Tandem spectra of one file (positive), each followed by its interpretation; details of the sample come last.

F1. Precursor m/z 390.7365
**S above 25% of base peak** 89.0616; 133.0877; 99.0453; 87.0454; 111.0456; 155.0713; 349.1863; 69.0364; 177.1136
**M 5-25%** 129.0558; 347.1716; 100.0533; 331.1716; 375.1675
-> Small ions: 89.0616 C4H9O2+, 87.0454 C4H7O2+. RT = 3.6 min

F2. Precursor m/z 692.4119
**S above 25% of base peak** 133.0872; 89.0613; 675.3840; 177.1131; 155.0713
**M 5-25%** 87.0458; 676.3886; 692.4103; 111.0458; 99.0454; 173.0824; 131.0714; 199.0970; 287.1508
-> Ion C30H62NO16+, likely [M+NH4]+ of C30H58O16; structure open. A better scan would help confirm this. RT = 3.4 min.
Structure candidates for C30H58O16 [M+NH4]+, most likely first: OCCOCCOCCOCCOCCOCCOC1COC2C(OCCOCCOCCOCCOCCOCCO)COC12 (in silico): 0.07; O=C(O)CCCCC(=O)OCCOCCOCCOCCOCCOCCOCCOCCOCCOCCOCCOCCO: 0.03; O=C(CCCCC(=O)OCCOCCOCCOCCOCCOCCO)OCCOCCOCCOCCOCCOCCO (in silico): 0.03; none of these: 0.87
Fragment ions: 692.4103 = C30H62NO16+ precursor; 675.3840 = C30H59O16+; 287.1508 = C14H23O6+; 199.0970 = C10H15O4+; 177.1131 = C8H17O4+; 173.0824 = C8H13O4+; 155.0713 = C8H11O3+; 133.0872 = C6H13O3+; 131.0714 = C6H11O3+; 111.0458 = C6H7O2+; 99.0454 = C5H7O2+; 89.0613 = C4H9O2+; 87.0458 = C4H7O2+

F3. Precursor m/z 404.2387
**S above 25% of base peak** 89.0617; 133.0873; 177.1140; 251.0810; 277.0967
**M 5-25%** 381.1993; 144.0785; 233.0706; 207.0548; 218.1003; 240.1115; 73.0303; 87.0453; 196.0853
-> Small ions: 89.0617 C4H9O2+, 87.0453 C4H7O2+, 73.0303 C3H5O2+. RT = 3.7 min

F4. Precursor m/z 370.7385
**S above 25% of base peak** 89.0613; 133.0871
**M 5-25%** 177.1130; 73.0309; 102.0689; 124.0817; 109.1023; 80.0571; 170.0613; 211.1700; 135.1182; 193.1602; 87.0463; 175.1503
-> Small ions: 135.1182 C10H15+, 109.1023 C8H13+, 89.0613 C4H9O2+. RT = 3.6 min

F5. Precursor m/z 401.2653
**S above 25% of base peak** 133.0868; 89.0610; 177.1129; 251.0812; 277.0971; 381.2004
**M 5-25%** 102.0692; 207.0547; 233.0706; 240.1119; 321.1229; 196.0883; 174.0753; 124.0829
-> Small ions: 89.0610 C4H9O2+. RT = 3.7 min

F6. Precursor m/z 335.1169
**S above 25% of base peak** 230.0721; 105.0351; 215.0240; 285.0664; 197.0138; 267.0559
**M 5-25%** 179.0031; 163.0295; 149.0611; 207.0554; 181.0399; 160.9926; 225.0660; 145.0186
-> Likely metal adduct ion. RT = 3.7 min

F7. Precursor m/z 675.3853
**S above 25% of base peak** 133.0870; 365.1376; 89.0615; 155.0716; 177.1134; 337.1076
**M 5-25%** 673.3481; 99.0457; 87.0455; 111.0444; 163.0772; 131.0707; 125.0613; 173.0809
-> Small ions: 99.0457 C5H7O2+, 89.0615 C4H9O2+, 87.0455 C4H7O2+. RT = 3.4 min

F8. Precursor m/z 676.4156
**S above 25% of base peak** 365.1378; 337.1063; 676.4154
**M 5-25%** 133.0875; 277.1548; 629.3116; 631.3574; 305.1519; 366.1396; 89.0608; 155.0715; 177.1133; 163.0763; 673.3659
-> Tentative composition C30H62NO15+. The call may need more than this one scan. RT = 3.4 min.
Fragment ions: 676.4154 = C30H62NO15+ precursor; 631.3574 = C28H55O15+; 337.1063 = C20H17O5+; 177.1133 = C8H17O4+; 163.0763 = C10H11O2+; 155.0715 = C8H11O3+; 133.0875 = C6H13O3+; 89.0608 = C4H9O2+

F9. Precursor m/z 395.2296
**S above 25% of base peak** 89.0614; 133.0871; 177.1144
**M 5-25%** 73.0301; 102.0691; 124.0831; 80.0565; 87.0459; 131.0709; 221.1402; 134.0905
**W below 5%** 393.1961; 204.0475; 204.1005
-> Reads as magnesium adduct ion (MgC18H33N3O5+). RT = 3.7 min

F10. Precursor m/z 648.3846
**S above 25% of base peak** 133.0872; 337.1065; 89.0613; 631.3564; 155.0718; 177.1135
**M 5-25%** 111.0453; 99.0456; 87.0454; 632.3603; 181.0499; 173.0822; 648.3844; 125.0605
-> Ion C28H58NO15+, likely [M+NH4]+ of C28H54O15; structure open. RT = 3.4 min.
Structure candidates for C28H54O15 [M+NH4]+, most likely first: O=C(O)CCCCC(=O)OCCOCCOCCOCCOCCOCCOCCOCCOCCOCCOCCO: 0.04; OCCOCCOCCOCCOCCOCCOC1COC2C(OCCOCCOCCOCCOCCO)COC12 (in silico): 0.03; O=C(CCCCC(=O)OCCOCCOCCOCCOCCOCCO)OCCOCCOCCOCCOCCO (in silico): 0.03; none of these: 0.90
Fragment ions: 648.3844 = C28H58NO15+ precursor; 631.3564 = C28H55O15+; 337.1065 = C20H17O5+; 181.0499 = C9H9O4+; 177.1135 = C8H17O4+; 173.0822 = C8H13O4+; 155.0718 = C8H11O3+; 133.0872 = C6H13O3+; 125.0605 = C7H9O2+; 111.0453 = C6H7O2+; 99.0456 = C5H7O2+; 89.0613 = C4H9O2+; 87.0454 = C4H7O2+

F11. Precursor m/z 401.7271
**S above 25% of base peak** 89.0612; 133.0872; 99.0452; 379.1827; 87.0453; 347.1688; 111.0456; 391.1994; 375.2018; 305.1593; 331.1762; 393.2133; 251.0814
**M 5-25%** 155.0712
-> Small ions: 89.0612 C4H9O2+, 87.0453 C4H7O2+. RT = 3.6 min

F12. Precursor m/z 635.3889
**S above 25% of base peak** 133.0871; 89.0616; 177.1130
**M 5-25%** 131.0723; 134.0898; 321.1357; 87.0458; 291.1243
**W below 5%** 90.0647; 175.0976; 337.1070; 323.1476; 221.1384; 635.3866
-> Likely HO-PEG14-OH, OCCOCCOCCOCCOCCOCCOCCOCCOCCOCCOCCOCCOCCOCCO (C28H58O15, [M+H]+). Likely class: Organooxygen compounds. RT = 3.5 min.
Structure candidates for C28H58O15 [M+H]+, most likely first: HO-PEG14-OH, OCCOCCOCCOCCOCCOCCOCCOCCOCCOCCOCCOCCOCCOCCO: 0.80; none of these: 0.20
Fragment ions: 635.3866 = C28H59O15+ precursor; 321.1357 = C17H21O6+; 291.1243 = C16H19O5+; 177.1130 = C8H17O4+ from *CCOCCOCCOCCO; 175.0976 = C8H15O4+; 133.0871 = C6H13O3+ from *CCOCCOCCO; 131.0723 = C6H11O3+; 89.0616 = C4H9O2+ from *CCOCCO; 87.0458 = C4H7O2+

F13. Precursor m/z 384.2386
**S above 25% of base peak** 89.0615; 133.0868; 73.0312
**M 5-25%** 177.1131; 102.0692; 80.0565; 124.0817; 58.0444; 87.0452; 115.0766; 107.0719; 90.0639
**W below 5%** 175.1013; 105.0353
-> Small ions: 89.0615 C4H9O2+, 87.0452 C4H7O2+. RT = 3.6 min

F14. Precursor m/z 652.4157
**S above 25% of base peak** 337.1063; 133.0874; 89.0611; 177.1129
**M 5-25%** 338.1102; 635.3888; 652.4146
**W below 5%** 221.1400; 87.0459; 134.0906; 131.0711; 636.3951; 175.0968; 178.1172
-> Composition C28H62NO15+; not identified further. Likely class: Organooxygen compounds. RT = 3.5 min.
Fragment ions: 652.4146 = C28H62NO15+ precursor; 635.3888 = C28H59O15+; 221.1400 = C10H21O5+; 177.1129 = C8H17O4+; 133.0874 = C6H13O3+; 89.0611 = C4H9O2+; 87.0459 = C4H7O2+

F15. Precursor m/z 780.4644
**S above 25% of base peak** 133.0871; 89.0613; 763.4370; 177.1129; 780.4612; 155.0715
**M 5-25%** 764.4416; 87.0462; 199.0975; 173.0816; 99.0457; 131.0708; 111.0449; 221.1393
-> Losses from the precursor: NH3 to 763.4370. Small ions: 99.0457 C5H7O2+, 89.0613 C4H9O2+. RT = 3.6 min

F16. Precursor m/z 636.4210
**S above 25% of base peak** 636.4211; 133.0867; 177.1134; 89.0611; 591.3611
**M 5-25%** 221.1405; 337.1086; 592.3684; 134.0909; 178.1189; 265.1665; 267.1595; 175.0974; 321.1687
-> Ion C28H62NO14+, likely [M+NH4]+ of C28H58O14; structure open. RT = 3.4 min.
Structure candidates for C28H58O14 [M+NH4]+, most likely first: CCOCCOCCOCCOCCOCCOCCOCCOCCOCCOCCOCCOCCOCCO: 0.44; none of these: 0.56
Fragment ions: 636.4211 = C28H62NO14+ precursor; 591.3611 = C26H55O14+; 321.1687 = C18H25O5+; 267.1595 = C15H23O4+; 265.1665 = C12H25O6+; 221.1405 = C10H21O5+; 177.1134 = C8H17O4+; 175.0974 = C8H15O4+; 133.0867 = C6H13O3+; 89.0611 = C4H9O2+

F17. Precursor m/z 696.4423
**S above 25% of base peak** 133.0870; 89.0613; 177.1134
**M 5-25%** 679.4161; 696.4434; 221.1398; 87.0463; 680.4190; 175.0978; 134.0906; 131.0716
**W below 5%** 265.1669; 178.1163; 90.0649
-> Likely HO-PEG15-OH, OCCOCCOCCOCCOCCOCCOCCOCCOCCOCCOCCOCCOCCOCCOCCO (C30H62O16, [M+NH4]+). Likely class: Organooxygen compounds. RT = 3.5 min.
Structure candidates for C30H62O16 [M+NH4]+, most likely first: HO-PEG15-OH, OCCOCCOCCOCCOCCOCCOCCOCCOCCOCCOCCOCCOCCOCCOCCO: 0.76; none of these: 0.24
Fragment ions: 696.4434 = C30H66NO16+ precursor; 679.4161 = C30H63O16+; 265.1669 = C12H25O6+ from *CCOCCOCCOCCOCCOCCO; 221.1398 = C10H21O5+ from *CCOCCOCCOCCOCCO; 177.1134 = C8H17O4+ from *CCOCCOCCOCCO; 175.0978 = C8H15O4+; 133.0870 = C6H13O3+ from *CCOCCOCCO; 131.0716 = C6H11O3+; 89.0613 = C4H9O2+ from *CCOCCO

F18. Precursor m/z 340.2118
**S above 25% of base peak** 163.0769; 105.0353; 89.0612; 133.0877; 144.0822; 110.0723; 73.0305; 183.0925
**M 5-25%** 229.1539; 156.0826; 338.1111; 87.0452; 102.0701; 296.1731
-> Small ions: 144.0822 C10H10N+, 89.0612 C4H9O2+, 87.0452 C4H7O2+. RT = 3.5 min

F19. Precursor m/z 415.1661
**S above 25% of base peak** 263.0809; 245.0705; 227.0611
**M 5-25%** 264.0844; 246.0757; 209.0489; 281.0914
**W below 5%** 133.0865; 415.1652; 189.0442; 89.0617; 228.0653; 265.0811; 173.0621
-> Tentative composition C19H27O10+. May be an in-source fragment. Some main peaks are unassigned, so the spectrum may be mixed. RT = 3.6 min

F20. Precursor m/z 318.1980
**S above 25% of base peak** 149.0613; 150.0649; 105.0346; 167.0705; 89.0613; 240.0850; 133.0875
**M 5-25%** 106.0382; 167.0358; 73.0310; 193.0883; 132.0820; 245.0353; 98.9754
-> Small ions: 132.0820 C9H10N+, 89.0613 C4H9O2+. RT = 3.5 min

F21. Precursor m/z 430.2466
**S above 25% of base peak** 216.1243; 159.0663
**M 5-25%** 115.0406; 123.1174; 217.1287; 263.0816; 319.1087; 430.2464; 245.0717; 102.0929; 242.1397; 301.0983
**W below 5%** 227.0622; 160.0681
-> Likely COC(=O)CCC(=O)OCCN1C(C)(C)CC(OC(=O)CCC(=O)OC)CC1(C)C (C21H35NO8, [M+H]+). RT = 3.4 min.
Structure candidates for C21H35NO8 [M+H]+, most likely first: COC(=O)CCC(=O)OCCN1C(C)(C)CC(OC(=O)CCC(=O)OC)CC1(C)C: 0.77; none of these: 0.23
Fragment ions: 430.2464 = C21H36NO8+ precursor; 242.1397 = C12H20NO4+; 216.1243 = C10H18NO4+; 159.0663 = C7H11O4+ from *CCOC(=O)CCC(=O)OC; 123.1174 = C9H15+; 115.0406 = C5H7O3+ from *C(=O)CCC(=O)OC; 102.0929 = C5H12NO+

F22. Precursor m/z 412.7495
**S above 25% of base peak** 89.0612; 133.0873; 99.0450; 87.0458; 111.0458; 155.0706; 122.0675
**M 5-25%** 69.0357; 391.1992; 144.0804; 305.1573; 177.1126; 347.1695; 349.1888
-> Small ions: 111.0458 C6H7O2+, 89.0612 C4H9O2+, 87.0458 C4H7O2+. RT = 3.6 min

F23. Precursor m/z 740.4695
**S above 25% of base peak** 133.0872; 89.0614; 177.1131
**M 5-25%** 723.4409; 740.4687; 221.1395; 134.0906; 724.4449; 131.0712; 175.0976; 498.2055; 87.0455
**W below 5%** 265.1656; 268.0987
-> Tentatively HO-PEG16-OH, OCCOCCOCCOCCOCCOCCOCCOCCOCCOCCOCCOCCOCCOCCOCCOCCO (C32H66O17, [M+NH4]+). Likely class: Organooxygen compounds. RT = 3.6 min.
Structure candidates for C32H66O17 [M+NH4]+, most likely first: HO-PEG16-OH, OCCOCCOCCOCCOCCOCCOCCOCCOCCOCCOCCOCCOCCOCCOCCOCCO: 0.69; none of these: 0.31
Fragment ions: 740.4687 = C32H70NO17+ precursor; 723.4409 = C32H67O17+; 498.2055 = C16H36NO16+; 265.1656 = C12H25O6+; 221.1395 = C10H21O5+; 177.1131 = C8H17O4+; 175.0976 = C8H15O4+; 133.0872 = C6H13O3+; 131.0712 = C6H11O3+; 89.0614 = C4H9O2+; 87.0455 = C4H7O2+

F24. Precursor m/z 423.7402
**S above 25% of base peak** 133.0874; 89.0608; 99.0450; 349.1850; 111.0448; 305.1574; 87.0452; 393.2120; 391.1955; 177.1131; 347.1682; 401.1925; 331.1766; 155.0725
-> Small ions: 89.0608 C4H9O2+, 87.0452 C4H7O2+. RT = 3.6 min

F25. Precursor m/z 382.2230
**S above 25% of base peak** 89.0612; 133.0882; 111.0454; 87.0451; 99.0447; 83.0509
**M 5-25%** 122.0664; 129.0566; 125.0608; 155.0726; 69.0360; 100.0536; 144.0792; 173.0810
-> Candidate ion formulas, none certain: C20H32NO6+, score 0.55. Assuming C20H32NO6+: assigned ions: 173.0810 C8H13O4+, 155.0726 C8H11O3+, 133.0882 C6H13O3+, 129.0566 C6H9O3+, 125.0608 C7H9O2+, 111.0454 C6H7O2+, 99.0447 C5H7O2+, 89.0612 C4H9O2+, 87.0451 C4H7O2+, 83.0509 C5H7O+. RT = 3.6 min

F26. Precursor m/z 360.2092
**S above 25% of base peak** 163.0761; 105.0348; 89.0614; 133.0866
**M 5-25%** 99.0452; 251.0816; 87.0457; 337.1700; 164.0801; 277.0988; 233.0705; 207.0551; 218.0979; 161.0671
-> Small ions: 89.0614 C4H9O2+, 87.0457 C4H7O2+. RT = 3.5 min

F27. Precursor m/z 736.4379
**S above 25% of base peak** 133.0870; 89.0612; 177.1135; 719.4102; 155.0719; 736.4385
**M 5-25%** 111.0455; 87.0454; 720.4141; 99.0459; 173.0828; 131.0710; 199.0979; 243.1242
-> Tentative composition C32H66NO17+. RT = 3.5 min.
Fragment ions: 736.4385 = C32H66NO17+ precursor; 719.4102 = C32H63O17+; 243.1242 = C12H19O5+; 199.0979 = C10H15O4+; 177.1135 = C8H17O4+; 173.0828 = C8H13O4+; 155.0719 = C8H11O3+; 133.0870 = C6H13O3+; 131.0710 = C6H11O3+; 111.0455 = C6H7O2+; 99.0459 = C5H7O2+; 89.0612 = C4H9O2+; 87.0454 = C4H7O2+

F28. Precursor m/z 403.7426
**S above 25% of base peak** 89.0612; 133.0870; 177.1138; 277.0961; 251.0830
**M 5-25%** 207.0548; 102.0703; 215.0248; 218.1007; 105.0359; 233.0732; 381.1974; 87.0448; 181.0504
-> Small ions: 89.0612 C4H9O2+, 87.0448 C4H7O2+. RT = 3.7 min

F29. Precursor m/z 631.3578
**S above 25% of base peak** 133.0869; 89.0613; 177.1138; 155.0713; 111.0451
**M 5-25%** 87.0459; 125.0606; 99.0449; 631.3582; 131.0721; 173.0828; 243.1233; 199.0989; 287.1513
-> Ion C28H55O15+, likely [M+H]+ of C28H54O15; structure open. RT = 3.4 min.
Structure candidates for C28H54O15 [M+H]+, most likely first: OCCOCCOCCOCCOCCOCCOC1COC2C(OCCOCCOCCOCCOCCO)COC12 (in silico): 0.05; O=C(O)CCCCC(=O)OCCOCCOCCOCCOCCOCCOCCOCCOCCOCCOCCO: 0.04; O=C(CCCCC(=O)OCCOCCOCCOCCOCCOCCO)OCCOCCOCCOCCOCCO (in silico): 0.03; none of these: 0.88
Fragment ions: 631.3582 = C28H55O15+ precursor; 287.1513 = C14H23O6+; 243.1233 = C12H19O5+; 199.0989 = C10H15O4+; 177.1138 = C8H17O4+; 173.0828 = C8H13O4+; 155.0713 = C8H11O3+; 133.0869 = C6H13O3+; 131.0721 = C6H11O3+; 125.0606 = C7H9O2+; 111.0451 = C6H7O2+; 99.0449 = C5H7O2+; 89.0613 = C4H9O2+; 87.0459 = C4H7O2+

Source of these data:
Organism or sample type: Homo sapiens
Mass spectrometer: maXis
Preparation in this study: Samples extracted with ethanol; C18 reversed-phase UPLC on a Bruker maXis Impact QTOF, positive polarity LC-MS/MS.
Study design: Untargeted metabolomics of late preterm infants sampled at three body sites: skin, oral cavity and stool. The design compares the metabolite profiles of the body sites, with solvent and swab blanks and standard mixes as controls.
Method: C18 RP-UPLC maXis Impact positive mode
Material: feces
Clinical group: healthy late preterm infant
